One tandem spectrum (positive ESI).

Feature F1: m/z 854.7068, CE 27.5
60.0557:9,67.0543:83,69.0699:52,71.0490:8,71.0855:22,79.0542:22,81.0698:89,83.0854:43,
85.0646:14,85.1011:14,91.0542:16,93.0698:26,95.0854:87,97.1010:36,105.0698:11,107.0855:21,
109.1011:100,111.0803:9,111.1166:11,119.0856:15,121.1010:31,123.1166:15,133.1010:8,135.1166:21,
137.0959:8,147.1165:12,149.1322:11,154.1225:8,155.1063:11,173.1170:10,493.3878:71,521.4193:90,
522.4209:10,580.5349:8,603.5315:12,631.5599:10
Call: Low-mass fragments fit 173.1170 C9H17O3+, 155.1063 C9H15O2+, 154.1225 C9H16NO+, 149.1322 C11H17+, 147.1165 C11H15+, 137.0959 C9H13O+, 135.1166 C10H15+, 133.1010 C10H13+, 119.0856 C9H11+, 111.1166 C8H15+, 111.0803 C7H11O+, 109.1011 C8H13+, 107.0855 C8H11+, 105.0698 C8H9+, 97.1010 C7H13+, 95.0854 C7H11+, 93.0698 C7H9+, 91.0542 C7H7+, 85.1011 C6H13+, 85.0646 C5H9O+, 83.0854 C6H11+, 81.0698 C6H9+, 79.0542 C6H7+, 71.0855 C5H11+, 71.0490 C4H7O+, 69.0699 C5H9+, 67.0543 C5H7+.
